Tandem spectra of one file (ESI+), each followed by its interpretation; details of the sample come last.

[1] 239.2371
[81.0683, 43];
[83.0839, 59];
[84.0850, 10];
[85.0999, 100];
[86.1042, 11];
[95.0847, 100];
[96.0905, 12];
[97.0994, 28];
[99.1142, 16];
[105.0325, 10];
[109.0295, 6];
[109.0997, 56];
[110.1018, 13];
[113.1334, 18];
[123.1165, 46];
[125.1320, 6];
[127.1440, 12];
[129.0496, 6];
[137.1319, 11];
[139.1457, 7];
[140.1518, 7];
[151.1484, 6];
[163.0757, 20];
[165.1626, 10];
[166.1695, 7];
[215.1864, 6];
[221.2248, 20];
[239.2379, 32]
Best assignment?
C16H31O+; most likely C16H32O2 as [M+H-H2O]+. No structure assigned. Class: Fatty Acyls. A better scan would help confirm this. Estimated probability 0.85. Observed at 7.7 min.
Possible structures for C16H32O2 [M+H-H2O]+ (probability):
  42% Palmitic acid, CCCCCCCCCCCCCCCC(=O)O
  3% 2,3-dimethyltetradecanoic acid, CCCCCCCCCCCC(C)C(C)C(=O)O
  55% other
Annotated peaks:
  85.0999 C6H13+ (C10H18O lost)
  95.0847 C7H11+ (C9H20O lost)
  109.0997 C8H13+ (C8H18O lost)
  123.1165 C9H15+ (C7H16O lost)
  125.1320 C9H17+ (C7H14O lost)
  137.1319 C10H17+ (C6H14O lost)
  151.1484 C11H19+ (C5H12O lost)
  165.1626 C12H21+ (C4H10O lost)
  221.2248 C16H29+ (H2O lost)
  239.2379 precursor

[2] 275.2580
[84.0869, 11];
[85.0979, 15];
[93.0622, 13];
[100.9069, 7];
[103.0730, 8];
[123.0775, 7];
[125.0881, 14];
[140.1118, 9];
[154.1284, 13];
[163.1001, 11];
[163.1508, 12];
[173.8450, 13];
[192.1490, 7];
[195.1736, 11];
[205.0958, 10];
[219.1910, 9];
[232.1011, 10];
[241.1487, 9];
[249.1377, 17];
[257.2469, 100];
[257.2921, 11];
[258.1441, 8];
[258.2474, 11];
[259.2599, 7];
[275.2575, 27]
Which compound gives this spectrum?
Tentative composition C16H35O3+. Observed at 7.7 min.

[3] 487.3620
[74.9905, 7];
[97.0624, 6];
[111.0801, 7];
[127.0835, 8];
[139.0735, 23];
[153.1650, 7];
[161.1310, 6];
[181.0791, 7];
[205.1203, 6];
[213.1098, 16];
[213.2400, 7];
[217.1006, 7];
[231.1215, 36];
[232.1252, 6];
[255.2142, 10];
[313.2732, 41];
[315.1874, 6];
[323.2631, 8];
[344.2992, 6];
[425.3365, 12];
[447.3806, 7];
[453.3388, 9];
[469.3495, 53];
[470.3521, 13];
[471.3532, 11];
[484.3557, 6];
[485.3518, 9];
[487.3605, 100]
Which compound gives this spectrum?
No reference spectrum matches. No confident formula. Precursor loses H2O to 469.3495. Low-mass fragments fit 161.1310 C12H17+. Observed at 7.8 min.

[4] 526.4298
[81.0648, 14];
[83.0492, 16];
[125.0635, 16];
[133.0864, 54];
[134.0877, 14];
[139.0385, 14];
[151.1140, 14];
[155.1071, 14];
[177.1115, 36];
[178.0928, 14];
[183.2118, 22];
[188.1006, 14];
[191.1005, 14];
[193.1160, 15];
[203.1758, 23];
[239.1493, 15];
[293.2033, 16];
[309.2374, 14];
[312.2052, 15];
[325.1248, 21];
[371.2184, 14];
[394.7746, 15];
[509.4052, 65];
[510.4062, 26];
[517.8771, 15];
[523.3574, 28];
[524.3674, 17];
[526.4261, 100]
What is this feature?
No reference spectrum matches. No confident formula. Low-mass fragments fit 83.0492 C5H7O+. Observed at 7.8 min.

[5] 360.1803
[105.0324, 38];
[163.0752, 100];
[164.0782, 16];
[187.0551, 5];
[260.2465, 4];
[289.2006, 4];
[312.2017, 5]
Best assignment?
Composition C20H26NO5+; not identified further. A better scan would help confirm this. Estimated probability 0.96. Observed at 7.8 min.
Annotated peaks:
  105.0324 C7H5O+
  163.0752 C10H11O2+ (C10H15NO3 lost)

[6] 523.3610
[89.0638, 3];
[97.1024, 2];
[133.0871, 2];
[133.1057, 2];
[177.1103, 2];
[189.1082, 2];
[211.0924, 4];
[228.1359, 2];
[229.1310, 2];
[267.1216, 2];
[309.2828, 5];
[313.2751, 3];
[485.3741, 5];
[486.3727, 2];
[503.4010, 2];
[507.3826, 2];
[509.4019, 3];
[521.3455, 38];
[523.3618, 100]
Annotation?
Tentative composition C28H52NaO7+. Observed at 7.9 min.

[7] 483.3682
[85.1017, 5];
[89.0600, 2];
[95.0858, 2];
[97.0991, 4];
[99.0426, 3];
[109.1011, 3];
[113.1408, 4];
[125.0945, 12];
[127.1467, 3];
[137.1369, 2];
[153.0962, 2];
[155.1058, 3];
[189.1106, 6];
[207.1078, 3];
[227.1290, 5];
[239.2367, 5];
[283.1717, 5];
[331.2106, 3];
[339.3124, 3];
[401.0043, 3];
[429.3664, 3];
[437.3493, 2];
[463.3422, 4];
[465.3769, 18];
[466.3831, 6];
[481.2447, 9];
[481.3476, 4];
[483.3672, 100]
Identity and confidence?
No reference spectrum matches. No confident formula. Low-mass fragments fit 127.1467 C9H19+, 109.1011 C8H13+, 95.0858 C7H11+, 89.0600 C4H9O2+, 85.1017 C6H13+. Observed at 7.9 min.

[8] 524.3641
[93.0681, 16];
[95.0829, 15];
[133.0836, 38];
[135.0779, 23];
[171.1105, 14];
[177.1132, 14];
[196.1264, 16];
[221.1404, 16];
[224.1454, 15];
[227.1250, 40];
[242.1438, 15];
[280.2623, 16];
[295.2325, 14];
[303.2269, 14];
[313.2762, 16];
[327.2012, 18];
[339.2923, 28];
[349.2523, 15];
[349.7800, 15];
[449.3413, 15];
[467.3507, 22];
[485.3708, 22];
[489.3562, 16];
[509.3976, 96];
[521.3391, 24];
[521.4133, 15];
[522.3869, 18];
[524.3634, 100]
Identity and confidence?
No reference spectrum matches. No confident formula. Observed at 8.0 min.

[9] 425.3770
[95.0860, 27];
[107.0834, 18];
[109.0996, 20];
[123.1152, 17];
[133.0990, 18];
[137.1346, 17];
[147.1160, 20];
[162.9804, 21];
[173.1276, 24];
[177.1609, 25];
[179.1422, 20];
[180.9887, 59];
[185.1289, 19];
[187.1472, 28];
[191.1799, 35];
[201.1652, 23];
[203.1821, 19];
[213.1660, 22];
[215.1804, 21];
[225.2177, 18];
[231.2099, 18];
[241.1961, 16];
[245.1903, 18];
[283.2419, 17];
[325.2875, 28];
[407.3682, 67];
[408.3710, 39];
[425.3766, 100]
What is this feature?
Tentative composition C30H49O+. Observed at 8.0 min.

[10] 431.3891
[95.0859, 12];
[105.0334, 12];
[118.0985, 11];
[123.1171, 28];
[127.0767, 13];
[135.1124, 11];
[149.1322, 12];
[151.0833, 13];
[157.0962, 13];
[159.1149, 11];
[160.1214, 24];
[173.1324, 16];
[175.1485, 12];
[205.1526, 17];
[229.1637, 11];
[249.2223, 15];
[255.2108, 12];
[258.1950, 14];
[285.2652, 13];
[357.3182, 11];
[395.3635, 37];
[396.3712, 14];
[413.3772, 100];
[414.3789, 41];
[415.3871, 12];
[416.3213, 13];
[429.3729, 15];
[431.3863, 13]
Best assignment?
Composition C29H51O2+; not identified further. Observed at 8.0 min.

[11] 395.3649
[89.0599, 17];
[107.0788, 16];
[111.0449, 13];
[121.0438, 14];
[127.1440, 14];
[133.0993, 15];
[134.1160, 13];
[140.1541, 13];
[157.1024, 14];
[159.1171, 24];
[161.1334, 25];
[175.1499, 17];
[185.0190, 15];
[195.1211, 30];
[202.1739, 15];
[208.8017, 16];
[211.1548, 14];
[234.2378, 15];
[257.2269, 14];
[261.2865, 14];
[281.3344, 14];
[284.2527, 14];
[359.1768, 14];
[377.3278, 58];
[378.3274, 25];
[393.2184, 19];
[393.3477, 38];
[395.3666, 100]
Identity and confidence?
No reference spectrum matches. No confident formula. Low-mass fragments fit 159.1171 C12H15+, 134.1160 C6H16NO2+, 89.0599 C4H9O2+. Observed at 8.0 min.

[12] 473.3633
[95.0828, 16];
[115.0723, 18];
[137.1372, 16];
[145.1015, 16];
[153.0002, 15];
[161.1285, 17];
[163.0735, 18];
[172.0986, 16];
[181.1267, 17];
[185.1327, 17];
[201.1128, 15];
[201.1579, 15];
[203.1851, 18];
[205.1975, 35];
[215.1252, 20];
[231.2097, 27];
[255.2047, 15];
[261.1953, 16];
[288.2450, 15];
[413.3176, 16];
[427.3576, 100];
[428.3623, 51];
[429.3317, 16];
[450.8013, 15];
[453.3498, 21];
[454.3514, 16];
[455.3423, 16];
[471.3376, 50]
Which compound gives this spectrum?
Composition C30H49O4+; not identified further. Much of the strong signal is not assigned to this ion. Observed at 8.1 min.

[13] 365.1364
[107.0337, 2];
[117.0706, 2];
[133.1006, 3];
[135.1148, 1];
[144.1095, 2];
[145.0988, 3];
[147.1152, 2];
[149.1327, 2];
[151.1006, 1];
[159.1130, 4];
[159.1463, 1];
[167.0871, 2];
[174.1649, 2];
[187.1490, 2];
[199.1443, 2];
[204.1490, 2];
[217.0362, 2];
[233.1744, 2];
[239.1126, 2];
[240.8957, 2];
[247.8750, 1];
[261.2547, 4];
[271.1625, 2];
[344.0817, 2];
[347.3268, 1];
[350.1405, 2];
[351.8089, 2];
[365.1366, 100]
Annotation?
Tentative composition C20H22NaO5+. Observed at 8.1 min.

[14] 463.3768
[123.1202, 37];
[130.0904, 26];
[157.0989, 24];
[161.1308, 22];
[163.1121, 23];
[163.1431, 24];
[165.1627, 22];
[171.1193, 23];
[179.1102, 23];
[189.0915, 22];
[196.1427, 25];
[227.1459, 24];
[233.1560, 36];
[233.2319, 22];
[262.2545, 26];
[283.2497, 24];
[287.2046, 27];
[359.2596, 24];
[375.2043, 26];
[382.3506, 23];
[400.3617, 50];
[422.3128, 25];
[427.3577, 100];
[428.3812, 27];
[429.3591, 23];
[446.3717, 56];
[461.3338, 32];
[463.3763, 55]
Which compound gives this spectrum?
Tentative composition C29H51O4+. A better scan would help confirm this. Much of the strong signal is not assigned to this ion. Observed at 8.2 min.

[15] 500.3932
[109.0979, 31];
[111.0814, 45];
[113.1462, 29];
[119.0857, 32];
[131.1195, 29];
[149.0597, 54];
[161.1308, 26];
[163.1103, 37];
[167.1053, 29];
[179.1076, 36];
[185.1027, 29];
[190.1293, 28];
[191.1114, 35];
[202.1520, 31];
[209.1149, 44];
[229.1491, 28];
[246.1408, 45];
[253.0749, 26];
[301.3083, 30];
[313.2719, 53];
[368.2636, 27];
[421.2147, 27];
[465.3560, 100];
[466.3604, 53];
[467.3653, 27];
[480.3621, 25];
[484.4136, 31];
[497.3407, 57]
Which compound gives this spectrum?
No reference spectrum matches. No confident formula. Low-mass fragments fit 119.0857 C9H11+. Observed at 8.2 min.

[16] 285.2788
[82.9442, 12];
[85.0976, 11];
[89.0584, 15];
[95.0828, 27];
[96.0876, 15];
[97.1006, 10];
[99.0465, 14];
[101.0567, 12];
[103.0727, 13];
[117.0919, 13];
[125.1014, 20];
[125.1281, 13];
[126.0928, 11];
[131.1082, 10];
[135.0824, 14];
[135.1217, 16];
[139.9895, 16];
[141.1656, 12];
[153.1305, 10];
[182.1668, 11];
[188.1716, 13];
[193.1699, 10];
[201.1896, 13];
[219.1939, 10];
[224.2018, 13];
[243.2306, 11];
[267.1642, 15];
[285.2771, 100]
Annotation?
Tentative composition C18H37O2+. Much of the strong signal is not assigned to this ion. Observed at 8.3 min.

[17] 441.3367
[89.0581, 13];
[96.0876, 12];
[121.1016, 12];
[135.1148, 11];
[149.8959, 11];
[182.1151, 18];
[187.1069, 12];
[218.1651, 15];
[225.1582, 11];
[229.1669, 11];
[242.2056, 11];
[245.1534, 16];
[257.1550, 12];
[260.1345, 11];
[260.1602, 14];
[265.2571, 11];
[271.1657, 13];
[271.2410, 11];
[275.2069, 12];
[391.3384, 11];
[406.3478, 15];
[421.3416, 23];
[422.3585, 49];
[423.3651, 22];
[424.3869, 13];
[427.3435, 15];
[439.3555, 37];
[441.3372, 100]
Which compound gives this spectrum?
Tentative composition C29H45O3+. A better scan would help confirm this. Much of the strong signal is not assigned to this ion. Observed at 8.4 min.

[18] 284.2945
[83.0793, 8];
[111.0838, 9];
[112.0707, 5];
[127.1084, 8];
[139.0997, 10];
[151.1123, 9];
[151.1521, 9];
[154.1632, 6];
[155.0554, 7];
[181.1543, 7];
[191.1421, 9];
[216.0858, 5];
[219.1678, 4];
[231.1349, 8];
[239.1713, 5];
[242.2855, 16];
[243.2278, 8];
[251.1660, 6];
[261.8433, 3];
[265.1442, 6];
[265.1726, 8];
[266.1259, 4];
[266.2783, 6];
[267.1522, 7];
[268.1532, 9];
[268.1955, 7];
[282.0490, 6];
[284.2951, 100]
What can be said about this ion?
Tentative composition C18H38NO+. Observed at 8.5 min.

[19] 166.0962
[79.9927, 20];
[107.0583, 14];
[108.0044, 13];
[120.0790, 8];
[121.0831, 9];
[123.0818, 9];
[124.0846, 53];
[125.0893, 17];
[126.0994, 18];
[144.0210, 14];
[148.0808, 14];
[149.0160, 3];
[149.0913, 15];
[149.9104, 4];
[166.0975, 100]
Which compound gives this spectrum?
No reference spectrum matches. No confident formula. Precursor loses C2H2O to 124.0846. Observed at 8.7 min.

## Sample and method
Sample origin: Homo sapiens
Acquired on: maXis
Preparation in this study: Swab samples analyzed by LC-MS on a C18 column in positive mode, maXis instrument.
Method: C18 column, positive mode, maXis
Material: skin swab, eye
Study: Surferbiome London
Keywords: surferbiome, american gut
